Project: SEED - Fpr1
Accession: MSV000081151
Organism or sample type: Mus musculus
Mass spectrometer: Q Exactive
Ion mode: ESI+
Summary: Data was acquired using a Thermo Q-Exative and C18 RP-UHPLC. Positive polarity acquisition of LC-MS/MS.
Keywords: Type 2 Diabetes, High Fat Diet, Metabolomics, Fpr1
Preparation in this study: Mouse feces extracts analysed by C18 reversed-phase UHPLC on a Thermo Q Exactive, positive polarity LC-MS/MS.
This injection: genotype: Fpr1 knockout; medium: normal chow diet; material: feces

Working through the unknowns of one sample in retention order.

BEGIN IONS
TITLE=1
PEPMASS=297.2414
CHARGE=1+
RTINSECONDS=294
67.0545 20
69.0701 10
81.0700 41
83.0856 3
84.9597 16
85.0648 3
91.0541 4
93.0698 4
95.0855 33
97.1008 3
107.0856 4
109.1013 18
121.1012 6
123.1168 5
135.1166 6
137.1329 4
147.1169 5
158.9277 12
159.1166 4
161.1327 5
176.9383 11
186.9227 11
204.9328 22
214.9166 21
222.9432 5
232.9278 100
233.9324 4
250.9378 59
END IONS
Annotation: Composition C18H33O3+; not identified further. Much of the strong signal is not assigned to this ion.

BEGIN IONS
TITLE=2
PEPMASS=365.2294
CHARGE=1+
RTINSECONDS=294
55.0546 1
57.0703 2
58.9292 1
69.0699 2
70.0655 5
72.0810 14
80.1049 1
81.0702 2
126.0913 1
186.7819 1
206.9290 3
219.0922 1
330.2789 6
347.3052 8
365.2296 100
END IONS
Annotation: Small ions: 126.0913 C7H12NO+, 81.0702 C6H9+, 72.0810 C4H10N+, 70.0655 C4H8N+, 69.0699 C5H9+, 57.0703 C4H9+, 55.0546 C4H7+. Possible markers: 70.0655 (proline immonium). No confident formula. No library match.

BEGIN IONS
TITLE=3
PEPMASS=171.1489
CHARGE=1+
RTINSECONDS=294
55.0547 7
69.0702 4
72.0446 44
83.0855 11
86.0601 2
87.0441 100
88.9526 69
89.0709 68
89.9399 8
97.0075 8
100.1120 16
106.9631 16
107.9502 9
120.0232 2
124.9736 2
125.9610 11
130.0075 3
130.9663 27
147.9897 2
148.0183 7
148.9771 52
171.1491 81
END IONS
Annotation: Likely formula C9H18N2O ([M+H]+, ion C9H19N2O+). Much of the strong signal is not assigned to this ion.

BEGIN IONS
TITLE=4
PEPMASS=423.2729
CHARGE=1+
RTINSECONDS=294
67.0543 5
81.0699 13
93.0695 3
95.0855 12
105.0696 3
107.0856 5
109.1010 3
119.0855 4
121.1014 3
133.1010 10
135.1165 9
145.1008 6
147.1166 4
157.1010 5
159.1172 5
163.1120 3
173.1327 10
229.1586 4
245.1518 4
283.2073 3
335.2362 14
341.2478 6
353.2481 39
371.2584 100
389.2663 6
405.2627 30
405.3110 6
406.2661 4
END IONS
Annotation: Likely formula C24H38O6 ([M+H]+, ion C24H39O6+).

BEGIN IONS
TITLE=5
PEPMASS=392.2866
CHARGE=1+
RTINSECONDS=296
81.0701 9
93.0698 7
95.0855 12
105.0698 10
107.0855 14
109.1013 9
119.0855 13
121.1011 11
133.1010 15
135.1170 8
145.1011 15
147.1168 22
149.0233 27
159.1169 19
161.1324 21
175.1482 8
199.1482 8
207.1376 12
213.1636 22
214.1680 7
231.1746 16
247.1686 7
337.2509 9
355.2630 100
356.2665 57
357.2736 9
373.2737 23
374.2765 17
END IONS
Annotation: Composition C24H39O4+; not identified further. Likely class: Steroids and steroid derivatives. What was isolated is the M+1 isotope of that ion. Confidence 0.96.

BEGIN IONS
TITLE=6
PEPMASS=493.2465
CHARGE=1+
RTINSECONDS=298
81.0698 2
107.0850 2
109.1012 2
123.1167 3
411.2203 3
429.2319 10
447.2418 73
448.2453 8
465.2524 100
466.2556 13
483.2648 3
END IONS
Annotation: Precursor loses CO to 465.2524, CH2O2 to 447.2418. Formula candidates: C32H33N2O3+ (score 0.32, explains 71%); C24H37N4O5S+ (score 0.24, explains 74%). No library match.

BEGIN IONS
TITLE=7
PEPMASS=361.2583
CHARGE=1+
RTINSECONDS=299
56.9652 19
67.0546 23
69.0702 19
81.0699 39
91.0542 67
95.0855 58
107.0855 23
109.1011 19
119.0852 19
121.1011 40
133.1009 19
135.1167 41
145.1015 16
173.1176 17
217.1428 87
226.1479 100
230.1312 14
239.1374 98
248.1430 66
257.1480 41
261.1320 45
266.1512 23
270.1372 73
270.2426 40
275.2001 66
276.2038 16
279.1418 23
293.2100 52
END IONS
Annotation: Likely formula C19H36O6 ([M+H]+, ion C19H37O6+). Likely class: Fatty Acyls. This scan alone may not settle the call. Confidence 0.91.
Peak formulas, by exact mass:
  m/z 293.2100 C18H29O3+
  m/z 275.2001 C18H27O2+
  m/z 261.1320 C12H21O6+
  m/z 217.1428 C11H21O4+
  m/z 173.1176 C9H17O3+
  m/z 145.1015 C11H13+
  m/z 135.1167 C10H15+
  m/z 133.1009 C10H13+
  m/z 121.1011 C9H13+
  m/z 119.0852 C9H11+
  m/z 109.1011 C8H13+
  m/z 107.0855 C8H11+
  m/z 95.0855 C7H11+
  m/z 91.0542 C7H7+
  m/z 81.0699 C6H9+
  m/z 69.0702 C5H9+
  m/z 67.0546 C5H7+

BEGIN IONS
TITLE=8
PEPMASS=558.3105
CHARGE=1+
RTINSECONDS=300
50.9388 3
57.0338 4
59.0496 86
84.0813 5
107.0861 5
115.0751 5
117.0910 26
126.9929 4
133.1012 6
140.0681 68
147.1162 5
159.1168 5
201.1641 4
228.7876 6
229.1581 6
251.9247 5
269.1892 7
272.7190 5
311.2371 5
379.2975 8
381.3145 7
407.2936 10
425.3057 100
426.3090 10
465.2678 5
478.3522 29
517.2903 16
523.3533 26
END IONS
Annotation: Small ions: 159.1168 C12H15+, 133.1012 C10H13+, 117.0910 C6H13O2+, 84.0813 C5H10N+, 59.0496 C3H7O+. No confident formula. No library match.
